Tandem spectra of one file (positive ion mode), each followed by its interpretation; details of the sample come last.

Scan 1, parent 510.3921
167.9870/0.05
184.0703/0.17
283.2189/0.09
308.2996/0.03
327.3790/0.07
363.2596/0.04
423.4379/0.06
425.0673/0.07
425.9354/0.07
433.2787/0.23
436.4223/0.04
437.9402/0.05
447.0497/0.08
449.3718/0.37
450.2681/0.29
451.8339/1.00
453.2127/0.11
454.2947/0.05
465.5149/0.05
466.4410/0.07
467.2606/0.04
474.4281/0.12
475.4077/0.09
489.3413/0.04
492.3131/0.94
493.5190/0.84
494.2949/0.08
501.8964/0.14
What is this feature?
Best ion formula, uncertain: C26H57NO6P+. Much of the strong signal is not assigned to this ion. Eluted at 26.3 min.

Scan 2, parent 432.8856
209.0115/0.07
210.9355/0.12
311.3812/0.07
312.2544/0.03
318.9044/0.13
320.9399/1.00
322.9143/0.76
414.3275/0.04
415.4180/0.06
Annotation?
Likely inorganic or metal-containing ion. This scan alone may not settle the call. Eluted at 26.1 min.

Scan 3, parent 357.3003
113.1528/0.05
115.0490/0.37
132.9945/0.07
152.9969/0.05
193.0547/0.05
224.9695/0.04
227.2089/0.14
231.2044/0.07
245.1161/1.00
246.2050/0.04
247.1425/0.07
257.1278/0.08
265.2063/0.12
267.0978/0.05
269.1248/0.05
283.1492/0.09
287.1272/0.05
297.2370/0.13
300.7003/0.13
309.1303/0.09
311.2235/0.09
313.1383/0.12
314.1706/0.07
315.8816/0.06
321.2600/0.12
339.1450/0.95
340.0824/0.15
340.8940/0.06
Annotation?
Composition C21H41O4+; not identified further. This scan alone may not settle the call. Much of the strong signal is not assigned to this ion. Eluted at 26.2 min.

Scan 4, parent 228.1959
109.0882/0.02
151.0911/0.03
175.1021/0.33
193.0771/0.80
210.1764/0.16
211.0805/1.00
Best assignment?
Best ion formula, uncertain: C13H26NO2+. Much of the strong signal is not assigned to this ion. Eluted at 25.7 min.

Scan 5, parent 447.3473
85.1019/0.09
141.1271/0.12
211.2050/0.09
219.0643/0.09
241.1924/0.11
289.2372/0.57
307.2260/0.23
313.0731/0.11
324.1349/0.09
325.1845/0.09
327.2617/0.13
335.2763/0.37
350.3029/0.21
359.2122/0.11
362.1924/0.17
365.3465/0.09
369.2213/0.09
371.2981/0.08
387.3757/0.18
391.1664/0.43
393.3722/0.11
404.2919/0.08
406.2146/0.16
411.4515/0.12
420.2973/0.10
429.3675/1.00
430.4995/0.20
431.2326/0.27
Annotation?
Peaks explained: 307.2260 C19H31O3+, 289.2372 C16H33O4+, 211.2050 C14H27O+, 141.1271 C9H17O+. Best ion formula, uncertain: C28H47O4+. Eluted at 24.4 min.

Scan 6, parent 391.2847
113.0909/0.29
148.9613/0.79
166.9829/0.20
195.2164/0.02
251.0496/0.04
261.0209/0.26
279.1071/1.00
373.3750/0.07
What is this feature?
Best ion formula, uncertain: C24H39O4+. This scan alone may not settle the call. Much of the strong signal is not assigned to this ion. Eluted at 25.6 min.

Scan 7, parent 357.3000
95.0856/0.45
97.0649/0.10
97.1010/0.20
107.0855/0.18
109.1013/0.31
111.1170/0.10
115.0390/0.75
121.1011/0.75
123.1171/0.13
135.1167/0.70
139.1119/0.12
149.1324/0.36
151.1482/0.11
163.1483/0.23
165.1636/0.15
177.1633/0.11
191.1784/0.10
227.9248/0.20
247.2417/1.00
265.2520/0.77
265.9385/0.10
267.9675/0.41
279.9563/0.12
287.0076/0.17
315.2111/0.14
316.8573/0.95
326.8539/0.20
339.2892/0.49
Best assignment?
Precursor loses H2O to 339.2892. Main product ions: 265.2520 C18H33O+, 247.2417 C18H31+. C21H41O4+; most likely C21H40O4 as [M+H]+. No structure assigned. Class: Glycerolipids. Eluted at 24.1 min.

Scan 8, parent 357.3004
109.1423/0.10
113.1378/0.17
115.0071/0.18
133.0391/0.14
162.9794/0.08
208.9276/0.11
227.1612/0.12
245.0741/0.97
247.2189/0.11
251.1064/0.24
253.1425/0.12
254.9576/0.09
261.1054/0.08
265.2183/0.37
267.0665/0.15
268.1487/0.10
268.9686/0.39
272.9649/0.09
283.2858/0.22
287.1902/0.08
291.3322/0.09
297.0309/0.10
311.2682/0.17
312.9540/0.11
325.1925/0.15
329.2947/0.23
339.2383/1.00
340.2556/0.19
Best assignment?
Composition C21H41O4+; not identified further. This scan alone may not settle the call. Much of the strong signal is not assigned to this ion. Eluted at 25.2 min.

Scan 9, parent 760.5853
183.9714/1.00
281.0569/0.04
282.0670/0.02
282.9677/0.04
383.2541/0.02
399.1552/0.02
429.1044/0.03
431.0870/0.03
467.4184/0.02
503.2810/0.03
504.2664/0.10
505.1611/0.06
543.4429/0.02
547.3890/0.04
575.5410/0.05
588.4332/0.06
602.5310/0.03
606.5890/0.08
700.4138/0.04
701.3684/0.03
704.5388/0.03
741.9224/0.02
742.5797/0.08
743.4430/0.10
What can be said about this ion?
Best ion formula, uncertain: C42H83NO8P+. This scan alone may not settle the call. Much of the strong signal is not assigned to this ion. Eluted at 24.0 min.

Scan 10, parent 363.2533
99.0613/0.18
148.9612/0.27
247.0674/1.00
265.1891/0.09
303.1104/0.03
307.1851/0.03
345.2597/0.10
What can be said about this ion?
Composition C22H35O4+; not identified further. This scan alone may not settle the call. Much of the strong signal is not assigned to this ion. Eluted at 25.3 min.

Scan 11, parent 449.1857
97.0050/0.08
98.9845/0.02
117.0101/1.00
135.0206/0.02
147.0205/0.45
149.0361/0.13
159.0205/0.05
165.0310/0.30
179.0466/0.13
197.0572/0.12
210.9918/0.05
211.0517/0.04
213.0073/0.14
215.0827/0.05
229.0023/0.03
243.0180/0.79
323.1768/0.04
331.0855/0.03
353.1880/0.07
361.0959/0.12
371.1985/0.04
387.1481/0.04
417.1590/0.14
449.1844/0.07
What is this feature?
Precursor loses CH4O to 417.1590. Assigned ions: 417.1590 C19H31O6P2+, 243.0180 C6H13O6P2+, 165.0310 C5H10O4P+, 147.0205 C5H8O3P+. Best ion formula, uncertain: C20H35O7P2+. Eluted at 24.3 min.

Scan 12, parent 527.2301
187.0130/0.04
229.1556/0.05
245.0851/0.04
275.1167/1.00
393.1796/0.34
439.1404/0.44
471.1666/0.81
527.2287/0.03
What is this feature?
Precursor loses C4H8 to 471.1666. Best ion formula, uncertain: C24H42NaO7P2+. This ion alone may not settle the call. Eluted at 24.4 min.

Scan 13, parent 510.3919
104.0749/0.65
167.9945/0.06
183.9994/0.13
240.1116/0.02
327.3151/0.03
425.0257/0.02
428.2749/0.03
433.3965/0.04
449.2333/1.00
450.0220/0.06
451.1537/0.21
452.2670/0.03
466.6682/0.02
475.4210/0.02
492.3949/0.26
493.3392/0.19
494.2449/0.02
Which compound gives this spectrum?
Best ion formula, uncertain: C26H57NO6P+. Eluted at 25.2 min.

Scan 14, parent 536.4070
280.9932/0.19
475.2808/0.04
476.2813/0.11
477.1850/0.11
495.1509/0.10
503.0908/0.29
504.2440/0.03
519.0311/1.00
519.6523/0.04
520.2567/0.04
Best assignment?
Composition C28H59NO6P+; not identified further. This scan alone may not settle the call. Much of the strong signal is not assigned to this ion. Eluted at 25.8 min.

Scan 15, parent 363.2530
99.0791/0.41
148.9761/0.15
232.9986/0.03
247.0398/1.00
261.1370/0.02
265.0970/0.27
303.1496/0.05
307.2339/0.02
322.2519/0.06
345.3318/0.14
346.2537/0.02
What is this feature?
Composition C22H35O4+; not identified further. This scan alone may not settle the call. Much of the strong signal is not assigned to this ion. Eluted at 24.3 min.

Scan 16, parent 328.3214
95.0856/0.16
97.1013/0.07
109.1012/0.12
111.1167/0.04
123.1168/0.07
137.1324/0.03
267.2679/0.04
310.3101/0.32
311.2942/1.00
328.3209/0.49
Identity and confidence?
Precursor loses NH3 to 311.2942, H2O to 310.3101. Peaks explained: 311.2942 C20H39O2+, 310.3101 C20H40NO+, 109.1012 C8H13+, 95.0856 C7H11+. Likely NAE 18:0, CCCCCCCCCCCCCCCCCC(=O)NCCO or a close isomer (C20H41NO2, [M+H]+). Class: Organonitrogen compounds. Eluted at 25.9 min.
Possible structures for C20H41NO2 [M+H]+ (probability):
- NAE 18:0, CCCCCCCCCCCCCCCCCC(=O)NCCO: 0.70
- none of these: 0.30

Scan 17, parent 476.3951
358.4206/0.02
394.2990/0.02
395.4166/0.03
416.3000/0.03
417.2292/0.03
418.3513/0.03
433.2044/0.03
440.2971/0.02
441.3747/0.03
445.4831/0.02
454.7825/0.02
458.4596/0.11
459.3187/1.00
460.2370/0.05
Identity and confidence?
Best ion formula, uncertain: C26H54NO6+. This scan alone may not settle the call. Much of the strong signal is not assigned to this ion. Eluted at 25.0 min.

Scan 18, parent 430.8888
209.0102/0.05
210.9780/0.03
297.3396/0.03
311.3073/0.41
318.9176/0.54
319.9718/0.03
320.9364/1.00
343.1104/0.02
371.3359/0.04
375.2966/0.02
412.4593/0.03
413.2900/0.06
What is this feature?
Likely inorganic or metal-containing ion. This scan alone may not settle the call. Eluted at 24.0 min.

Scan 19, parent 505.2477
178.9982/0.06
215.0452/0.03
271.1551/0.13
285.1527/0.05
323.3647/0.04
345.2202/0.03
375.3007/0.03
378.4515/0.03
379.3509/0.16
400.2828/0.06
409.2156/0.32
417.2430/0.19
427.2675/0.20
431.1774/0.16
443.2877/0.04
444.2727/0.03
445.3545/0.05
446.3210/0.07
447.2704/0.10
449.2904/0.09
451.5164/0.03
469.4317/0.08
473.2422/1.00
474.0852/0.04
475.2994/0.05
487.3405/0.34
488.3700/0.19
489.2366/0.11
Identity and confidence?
Best ion formula, uncertain: C24H43O7P2+. This scan alone may not settle the call. Eluted at 24.7 min.

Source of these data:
Species: Homo sapiens
Acquired on: LTQ Orbitrap Velos
Study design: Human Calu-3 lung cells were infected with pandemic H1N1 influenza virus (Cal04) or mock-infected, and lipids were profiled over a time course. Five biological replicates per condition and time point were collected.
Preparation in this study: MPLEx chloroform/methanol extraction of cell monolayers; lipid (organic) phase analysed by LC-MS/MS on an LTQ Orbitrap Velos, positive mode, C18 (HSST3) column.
Sample: treatment: pandemic H1N1 influenza virus (Cal04); time: 0 h; material: cultured lung cells, lipid extract; method: lipidomics LC-MS/MS, positive mode, C18 column, LTQ Orbitrap Velos; strain: Calu-3; extract: MPLEx chloroform/methanol, organic phase (lipids)
Project: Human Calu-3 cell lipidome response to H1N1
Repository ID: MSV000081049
